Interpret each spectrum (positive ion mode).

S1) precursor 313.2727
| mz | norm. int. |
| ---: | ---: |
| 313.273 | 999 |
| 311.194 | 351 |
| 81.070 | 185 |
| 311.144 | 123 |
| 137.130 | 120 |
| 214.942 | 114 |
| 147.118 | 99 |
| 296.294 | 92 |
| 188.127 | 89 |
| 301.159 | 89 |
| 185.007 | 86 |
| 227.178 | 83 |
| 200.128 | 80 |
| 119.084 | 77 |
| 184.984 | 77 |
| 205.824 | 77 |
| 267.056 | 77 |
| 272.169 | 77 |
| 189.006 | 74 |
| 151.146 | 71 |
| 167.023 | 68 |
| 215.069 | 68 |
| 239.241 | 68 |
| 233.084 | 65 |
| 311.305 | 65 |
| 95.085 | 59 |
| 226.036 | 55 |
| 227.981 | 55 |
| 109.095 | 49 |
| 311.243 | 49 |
Composition C19H37O3+; not identified further. This scan alone may not settle the call. RT = 9.2 min

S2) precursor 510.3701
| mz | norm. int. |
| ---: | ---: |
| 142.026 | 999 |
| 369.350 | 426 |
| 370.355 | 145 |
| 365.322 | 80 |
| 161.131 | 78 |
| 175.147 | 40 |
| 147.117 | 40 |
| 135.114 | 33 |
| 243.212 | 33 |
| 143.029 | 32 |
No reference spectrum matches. Formula: undetermined. Precursor loses C2H8NO4P to 369.350. RT = 9.0 min

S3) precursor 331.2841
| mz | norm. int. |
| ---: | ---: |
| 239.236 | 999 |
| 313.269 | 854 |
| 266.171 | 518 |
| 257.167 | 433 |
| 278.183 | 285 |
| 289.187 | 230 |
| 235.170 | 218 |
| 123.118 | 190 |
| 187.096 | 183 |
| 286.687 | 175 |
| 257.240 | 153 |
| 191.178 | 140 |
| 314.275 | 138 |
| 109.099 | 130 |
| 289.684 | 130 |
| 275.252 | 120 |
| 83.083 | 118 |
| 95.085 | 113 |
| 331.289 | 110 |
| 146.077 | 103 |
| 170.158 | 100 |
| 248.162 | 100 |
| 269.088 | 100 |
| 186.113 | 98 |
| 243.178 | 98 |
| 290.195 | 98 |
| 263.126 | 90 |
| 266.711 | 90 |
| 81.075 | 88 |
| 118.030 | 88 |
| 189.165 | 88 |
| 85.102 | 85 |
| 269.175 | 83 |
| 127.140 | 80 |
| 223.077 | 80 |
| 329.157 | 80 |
Composition C19H39O4+; not identified further. Some main peaks are unassigned, so the spectrum may be mixed. RT = 9.1 min

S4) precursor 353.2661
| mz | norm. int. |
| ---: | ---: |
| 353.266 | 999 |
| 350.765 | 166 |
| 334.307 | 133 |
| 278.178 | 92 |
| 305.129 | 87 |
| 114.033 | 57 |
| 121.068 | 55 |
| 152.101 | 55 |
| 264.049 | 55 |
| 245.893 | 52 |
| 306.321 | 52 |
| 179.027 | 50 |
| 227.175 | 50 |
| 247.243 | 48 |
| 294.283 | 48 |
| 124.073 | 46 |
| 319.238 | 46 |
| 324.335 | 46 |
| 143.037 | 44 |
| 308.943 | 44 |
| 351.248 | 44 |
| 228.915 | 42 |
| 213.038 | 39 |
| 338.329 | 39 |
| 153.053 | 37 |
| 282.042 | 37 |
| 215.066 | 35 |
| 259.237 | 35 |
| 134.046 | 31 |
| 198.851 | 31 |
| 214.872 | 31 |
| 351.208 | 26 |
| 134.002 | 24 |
Composition C19H38NaO4+; not identified further. This ion alone may not settle the call. RT = 9.2 min

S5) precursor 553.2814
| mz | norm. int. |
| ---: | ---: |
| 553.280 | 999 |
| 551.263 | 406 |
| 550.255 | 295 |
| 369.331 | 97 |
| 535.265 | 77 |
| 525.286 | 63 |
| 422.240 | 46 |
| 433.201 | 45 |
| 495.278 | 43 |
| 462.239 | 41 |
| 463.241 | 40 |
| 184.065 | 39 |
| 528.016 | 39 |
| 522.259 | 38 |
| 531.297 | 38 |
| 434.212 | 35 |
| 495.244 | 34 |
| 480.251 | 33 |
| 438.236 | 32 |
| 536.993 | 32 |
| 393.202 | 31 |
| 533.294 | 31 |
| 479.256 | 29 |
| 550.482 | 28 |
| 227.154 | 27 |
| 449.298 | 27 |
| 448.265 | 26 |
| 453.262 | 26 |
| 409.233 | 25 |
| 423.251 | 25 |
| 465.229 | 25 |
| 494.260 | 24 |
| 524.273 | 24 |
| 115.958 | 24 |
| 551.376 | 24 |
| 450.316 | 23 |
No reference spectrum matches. Formula: undetermined. Precursor loses CO to 525.286. RT = 9.1 min

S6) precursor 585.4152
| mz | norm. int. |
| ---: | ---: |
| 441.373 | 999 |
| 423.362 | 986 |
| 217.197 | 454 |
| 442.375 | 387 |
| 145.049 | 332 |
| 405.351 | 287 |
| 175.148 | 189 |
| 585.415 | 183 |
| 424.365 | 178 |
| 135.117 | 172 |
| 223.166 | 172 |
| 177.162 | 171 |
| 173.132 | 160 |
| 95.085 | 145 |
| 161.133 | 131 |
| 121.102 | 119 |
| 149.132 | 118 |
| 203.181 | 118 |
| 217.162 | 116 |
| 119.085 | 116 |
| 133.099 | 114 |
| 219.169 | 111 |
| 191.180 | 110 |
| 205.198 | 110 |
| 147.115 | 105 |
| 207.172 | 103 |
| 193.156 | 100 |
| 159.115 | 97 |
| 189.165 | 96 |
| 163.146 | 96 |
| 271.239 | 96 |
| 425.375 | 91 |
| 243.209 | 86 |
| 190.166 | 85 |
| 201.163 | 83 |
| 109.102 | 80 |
Ion formula probably C36H57O6+. RT = 9.1 min

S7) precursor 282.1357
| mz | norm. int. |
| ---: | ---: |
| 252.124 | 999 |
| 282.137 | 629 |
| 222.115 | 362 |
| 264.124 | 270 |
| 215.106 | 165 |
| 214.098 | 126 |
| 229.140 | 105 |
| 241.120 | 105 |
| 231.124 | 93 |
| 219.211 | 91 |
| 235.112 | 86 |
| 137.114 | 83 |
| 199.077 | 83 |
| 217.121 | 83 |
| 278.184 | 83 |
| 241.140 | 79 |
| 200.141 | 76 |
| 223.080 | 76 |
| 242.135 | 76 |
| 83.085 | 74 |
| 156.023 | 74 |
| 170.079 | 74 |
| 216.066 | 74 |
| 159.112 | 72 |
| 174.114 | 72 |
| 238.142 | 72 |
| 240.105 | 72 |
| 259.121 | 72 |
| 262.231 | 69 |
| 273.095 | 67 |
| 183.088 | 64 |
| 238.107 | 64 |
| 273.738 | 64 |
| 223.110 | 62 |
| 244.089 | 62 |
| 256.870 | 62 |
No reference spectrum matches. Formula candidates: C13H21N3O2P+ (52% of fragment height). Precursor loses H2O to 264.124, CH2O to 252.124, C2H4O2 to 222.115. Low-mass fragments fit 83.085 C6H11+. RT = 9.2 min

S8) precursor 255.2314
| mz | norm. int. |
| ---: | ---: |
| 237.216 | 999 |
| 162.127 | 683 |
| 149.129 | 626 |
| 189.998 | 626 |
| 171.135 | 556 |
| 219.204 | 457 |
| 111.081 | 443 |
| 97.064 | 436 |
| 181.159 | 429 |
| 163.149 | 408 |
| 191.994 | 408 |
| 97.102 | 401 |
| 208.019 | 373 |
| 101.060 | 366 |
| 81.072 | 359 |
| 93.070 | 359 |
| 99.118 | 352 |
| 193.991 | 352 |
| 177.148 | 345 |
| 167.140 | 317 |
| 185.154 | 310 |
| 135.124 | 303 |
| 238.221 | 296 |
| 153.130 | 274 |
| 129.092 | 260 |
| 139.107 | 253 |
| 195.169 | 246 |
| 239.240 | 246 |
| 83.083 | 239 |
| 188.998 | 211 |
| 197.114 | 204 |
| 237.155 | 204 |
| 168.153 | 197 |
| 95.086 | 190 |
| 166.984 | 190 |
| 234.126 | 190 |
Composition C16H31O2+; not identified further. Some main peaks are unassigned, so the spectrum may be mixed. RT = 9.2 min

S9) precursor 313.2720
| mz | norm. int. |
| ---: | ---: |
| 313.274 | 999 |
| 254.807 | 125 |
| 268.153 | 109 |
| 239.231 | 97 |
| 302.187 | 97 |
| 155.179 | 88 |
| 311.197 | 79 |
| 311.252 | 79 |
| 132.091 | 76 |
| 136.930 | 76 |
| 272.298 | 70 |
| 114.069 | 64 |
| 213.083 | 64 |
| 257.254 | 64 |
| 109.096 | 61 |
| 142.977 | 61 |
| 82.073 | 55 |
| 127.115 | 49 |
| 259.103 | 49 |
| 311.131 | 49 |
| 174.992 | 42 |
Ion formula probably C19H37O3+. This scan alone may not settle the call. RT = 9.2 min

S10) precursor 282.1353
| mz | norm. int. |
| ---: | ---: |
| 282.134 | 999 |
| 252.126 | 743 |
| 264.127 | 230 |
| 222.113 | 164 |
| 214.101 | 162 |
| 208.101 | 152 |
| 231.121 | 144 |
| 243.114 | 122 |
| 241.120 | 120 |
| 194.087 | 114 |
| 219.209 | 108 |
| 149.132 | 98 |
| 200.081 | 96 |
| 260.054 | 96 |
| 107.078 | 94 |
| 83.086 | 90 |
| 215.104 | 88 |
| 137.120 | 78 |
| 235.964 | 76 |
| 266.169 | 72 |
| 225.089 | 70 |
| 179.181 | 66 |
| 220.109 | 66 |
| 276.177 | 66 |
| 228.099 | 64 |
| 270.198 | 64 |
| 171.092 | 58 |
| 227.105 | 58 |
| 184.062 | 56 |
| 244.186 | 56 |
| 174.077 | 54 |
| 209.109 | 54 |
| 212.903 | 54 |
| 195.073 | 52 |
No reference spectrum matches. Formula: undetermined. Precursor loses C2H4O2 to 222.113. Low-mass fragments fit 171.092 C11H11N2+, 149.132 C11H17+, 83.086 C6H11+. RT = 9.2 min

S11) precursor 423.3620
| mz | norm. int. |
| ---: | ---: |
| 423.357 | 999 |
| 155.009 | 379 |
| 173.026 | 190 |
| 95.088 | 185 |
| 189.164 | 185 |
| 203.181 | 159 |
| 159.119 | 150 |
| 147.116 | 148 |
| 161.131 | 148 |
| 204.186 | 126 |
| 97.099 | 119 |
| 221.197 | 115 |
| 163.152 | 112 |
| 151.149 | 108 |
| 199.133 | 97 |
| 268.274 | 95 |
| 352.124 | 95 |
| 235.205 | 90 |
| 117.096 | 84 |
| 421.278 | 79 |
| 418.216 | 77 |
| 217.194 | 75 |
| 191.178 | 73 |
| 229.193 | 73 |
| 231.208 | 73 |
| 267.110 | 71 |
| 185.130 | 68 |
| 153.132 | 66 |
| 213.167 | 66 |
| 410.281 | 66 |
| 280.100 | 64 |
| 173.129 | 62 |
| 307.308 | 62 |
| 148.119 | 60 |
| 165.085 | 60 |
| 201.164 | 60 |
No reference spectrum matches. Formula: undetermined. Low-mass fragments fit 147.116 C11H15+. RT = 9.1 min

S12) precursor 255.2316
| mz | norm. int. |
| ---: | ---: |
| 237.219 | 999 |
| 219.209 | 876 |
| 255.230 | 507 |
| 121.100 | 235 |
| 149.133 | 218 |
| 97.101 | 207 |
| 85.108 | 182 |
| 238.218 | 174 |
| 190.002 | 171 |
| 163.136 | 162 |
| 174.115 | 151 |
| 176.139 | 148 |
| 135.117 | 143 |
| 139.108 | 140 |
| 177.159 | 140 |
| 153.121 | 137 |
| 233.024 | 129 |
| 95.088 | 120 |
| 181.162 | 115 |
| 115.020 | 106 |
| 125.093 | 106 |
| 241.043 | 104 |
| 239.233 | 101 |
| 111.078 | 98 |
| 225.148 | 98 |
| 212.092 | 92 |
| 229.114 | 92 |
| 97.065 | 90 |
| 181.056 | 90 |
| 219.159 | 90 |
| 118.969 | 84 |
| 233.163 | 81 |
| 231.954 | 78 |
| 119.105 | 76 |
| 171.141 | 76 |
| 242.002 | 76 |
Composition C16H31O2+; not identified further. RT = 9.2 min

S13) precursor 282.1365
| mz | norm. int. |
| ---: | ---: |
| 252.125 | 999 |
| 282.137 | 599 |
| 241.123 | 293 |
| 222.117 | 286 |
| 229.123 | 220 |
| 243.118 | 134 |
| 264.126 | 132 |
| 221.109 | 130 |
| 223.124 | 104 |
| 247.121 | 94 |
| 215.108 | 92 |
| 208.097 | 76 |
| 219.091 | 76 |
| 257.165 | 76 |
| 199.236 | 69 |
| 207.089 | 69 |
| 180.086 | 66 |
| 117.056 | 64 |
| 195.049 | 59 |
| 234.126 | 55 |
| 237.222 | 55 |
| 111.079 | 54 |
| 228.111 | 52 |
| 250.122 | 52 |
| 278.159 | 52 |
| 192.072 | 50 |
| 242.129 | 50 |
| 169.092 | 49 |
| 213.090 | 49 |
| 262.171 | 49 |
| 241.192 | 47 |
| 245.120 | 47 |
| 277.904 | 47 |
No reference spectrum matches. Formula candidates: C14H21ClN3O+ (43% of fragment height); C11H24NO5S+ (31% of fragment height). Precursor loses H2O to 264.126, CH2O to 252.125. RT = 9.2 min

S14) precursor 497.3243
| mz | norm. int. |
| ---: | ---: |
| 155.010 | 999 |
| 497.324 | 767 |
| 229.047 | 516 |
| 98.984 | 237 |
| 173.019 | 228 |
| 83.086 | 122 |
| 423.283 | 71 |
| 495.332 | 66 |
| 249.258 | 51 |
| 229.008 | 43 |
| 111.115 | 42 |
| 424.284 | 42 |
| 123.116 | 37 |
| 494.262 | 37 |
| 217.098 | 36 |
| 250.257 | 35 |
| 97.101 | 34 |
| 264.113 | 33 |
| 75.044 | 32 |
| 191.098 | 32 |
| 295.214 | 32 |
Probably LPG O-18:1, C24H49O8P, as [M+H]+. (p = 0.88). RT = 9.1 min.
Fragment ions: 497.324: C24H50O8P+ (precursor); 229.047: C6H14O7P+; 155.010: C3H8O5P+; 98.984: H4O4P+; 83.086: C6H11+

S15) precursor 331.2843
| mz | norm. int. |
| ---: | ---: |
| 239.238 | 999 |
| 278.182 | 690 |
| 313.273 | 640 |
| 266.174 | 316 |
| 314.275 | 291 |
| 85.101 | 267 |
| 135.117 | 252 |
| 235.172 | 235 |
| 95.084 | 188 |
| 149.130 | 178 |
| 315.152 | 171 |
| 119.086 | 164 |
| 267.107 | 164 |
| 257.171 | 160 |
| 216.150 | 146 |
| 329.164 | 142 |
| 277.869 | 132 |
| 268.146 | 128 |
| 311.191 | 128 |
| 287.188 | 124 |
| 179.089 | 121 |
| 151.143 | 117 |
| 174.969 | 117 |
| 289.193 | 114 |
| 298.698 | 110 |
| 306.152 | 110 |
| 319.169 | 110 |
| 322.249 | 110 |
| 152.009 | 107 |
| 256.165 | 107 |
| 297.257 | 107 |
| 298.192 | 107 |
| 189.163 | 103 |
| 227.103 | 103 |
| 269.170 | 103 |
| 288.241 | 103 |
Ion formula probably C19H39O4+. Some main peaks are unassigned, so the spectrum may be mixed. RT = 9.2 min

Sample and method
Species: Mus musculus
Mass spectrometer: Bruker impact HD (Q-TOF)
Preparation in this study: Untargeted LC-MS/MS on a Bruker impact HD Q-TOF of extracts from maternal and fetal tissues, serum, urine, feces and cecal content.
Time: embryonic day 17.5
Material: feces
Title: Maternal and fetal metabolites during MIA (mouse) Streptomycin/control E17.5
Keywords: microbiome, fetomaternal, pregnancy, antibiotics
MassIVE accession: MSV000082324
